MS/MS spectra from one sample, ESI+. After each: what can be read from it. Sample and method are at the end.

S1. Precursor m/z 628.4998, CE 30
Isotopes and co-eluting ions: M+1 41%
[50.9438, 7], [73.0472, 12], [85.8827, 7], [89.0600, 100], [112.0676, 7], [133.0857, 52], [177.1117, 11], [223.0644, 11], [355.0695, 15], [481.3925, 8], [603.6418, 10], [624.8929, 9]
Small ions: 133.0857 C6H13O3+, 89.0600 C4H9O2+. Possible markers: 133.0857 (polyethylene glycol unit), 89.0600 (polyethylene glycol unit). RT = 973 s

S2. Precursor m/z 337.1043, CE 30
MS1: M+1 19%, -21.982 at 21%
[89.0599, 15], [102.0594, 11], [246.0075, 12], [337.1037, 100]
Ion formula probably C18H18NaO5+. This ion alone may not settle the call. RT = 971 s

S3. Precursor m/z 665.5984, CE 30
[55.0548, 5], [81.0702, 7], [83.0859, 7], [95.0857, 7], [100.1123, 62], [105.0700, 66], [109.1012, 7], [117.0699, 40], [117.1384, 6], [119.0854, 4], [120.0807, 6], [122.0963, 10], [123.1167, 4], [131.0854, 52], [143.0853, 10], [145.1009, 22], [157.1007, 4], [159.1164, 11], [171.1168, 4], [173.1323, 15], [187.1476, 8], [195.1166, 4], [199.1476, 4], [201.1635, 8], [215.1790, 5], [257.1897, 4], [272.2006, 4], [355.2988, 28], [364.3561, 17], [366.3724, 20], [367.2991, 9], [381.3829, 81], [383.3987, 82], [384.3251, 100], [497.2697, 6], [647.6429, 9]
Small ions: 173.1323 C13H17+, 145.1009 C11H13+, 143.0853 C11H11+, 131.0854 C10H11+, 122.0963 C8H12N+, 120.0807 C8H10N+, 117.1384 C6H17N2+, 117.0699 C9H9+, 109.1012 C8H13+, 105.0700 C8H9+, 100.1123 C6H14N+, 95.0857 C7H11+, 83.0859 C6H11+, 81.0702 C6H9+. The spectrum may be mixed. RT = 972 s

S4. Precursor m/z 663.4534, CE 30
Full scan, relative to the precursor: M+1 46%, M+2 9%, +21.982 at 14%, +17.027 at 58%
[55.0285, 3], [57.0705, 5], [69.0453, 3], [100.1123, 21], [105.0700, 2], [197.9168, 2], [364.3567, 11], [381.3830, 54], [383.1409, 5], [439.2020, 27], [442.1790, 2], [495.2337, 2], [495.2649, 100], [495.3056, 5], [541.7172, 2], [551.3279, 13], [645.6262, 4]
Likely formula C42H63O4P ([M+H]+, ion C42H64O4P+). RT = 972 s

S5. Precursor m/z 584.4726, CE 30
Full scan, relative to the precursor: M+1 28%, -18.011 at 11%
[54.9681, 6], [89.0600, 91] C4H9O2+, [129.9694, 6], [133.0857, 36] C6H13O3+, [209.0774, 6], [210.1989, 100], [256.2139, 9], [293.0359, 7], [299.9698, 8], [310.9214, 7]
Ion formula probably C30H66NO9+. RT = 973 s.
Structure candidates for C30H62O9 [M+NH4]+, most likely first: CCCCCCCCCCCCCCOCCOCCOCCOCCOCCOCCOCCOCCO, p=43%; not listed, p=57%

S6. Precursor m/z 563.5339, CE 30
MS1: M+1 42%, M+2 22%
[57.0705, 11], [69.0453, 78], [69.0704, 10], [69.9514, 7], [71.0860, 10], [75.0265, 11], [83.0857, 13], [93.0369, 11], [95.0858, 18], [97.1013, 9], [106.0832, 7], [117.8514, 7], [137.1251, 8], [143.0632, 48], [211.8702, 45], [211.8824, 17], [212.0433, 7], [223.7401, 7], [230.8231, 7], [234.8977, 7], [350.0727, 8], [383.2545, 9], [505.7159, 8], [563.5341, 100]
Small ions: 97.1013 C7H13+, 95.0858 C7H11+, 83.0857 C6H11+, 71.0860 C5H11+, 69.0704 C5H9+, 69.0453 C3H5N2+. RT = 973 s

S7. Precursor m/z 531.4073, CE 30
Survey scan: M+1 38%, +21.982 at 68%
[57.0705, 25] C4H9+, [69.0453, 15], [71.0861, 25] C5H11+, [73.0290, 27] C3H5O2+, [85.1016, 18] C6H13+, [97.1017, 9] C7H13+, [105.0007, 82] C3H5O2S+, [111.1168, 10] C8H15+, [144.9477, 6], [161.9304, 7], [208.0944, 6], [209.9918, 16], [209.9994, 20], [210.0112, 100], [220.8532, 7], [263.2656, 6], [286.2796, 7], [316.2189, 7], [324.8126, 7], [505.1438, 8]
Ion formula probably C30H59O5S+. RT = 973 s

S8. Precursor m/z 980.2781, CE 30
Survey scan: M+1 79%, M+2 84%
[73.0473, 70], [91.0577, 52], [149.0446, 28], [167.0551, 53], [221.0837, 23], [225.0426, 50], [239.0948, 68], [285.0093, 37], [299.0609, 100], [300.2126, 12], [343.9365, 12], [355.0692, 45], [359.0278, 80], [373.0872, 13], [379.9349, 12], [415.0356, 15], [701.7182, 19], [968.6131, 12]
Likely siloxane background ion. RT = 971 s

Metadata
Acquired on: Thermo Q Exactive HF-X Orbitrap
Study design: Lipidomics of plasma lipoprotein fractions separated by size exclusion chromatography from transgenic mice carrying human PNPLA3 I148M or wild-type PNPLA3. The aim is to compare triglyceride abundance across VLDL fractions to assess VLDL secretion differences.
Run type: pooled QC
Method: reversed phase C30, polarity switching
Sample metadata: sample source: Plasma VLDL Fraction; material: Blood (plasma); chromatography: Reversed phase; Thermo Accucore C30 (150 x 2.1 mm, 2.6 µm)
Project: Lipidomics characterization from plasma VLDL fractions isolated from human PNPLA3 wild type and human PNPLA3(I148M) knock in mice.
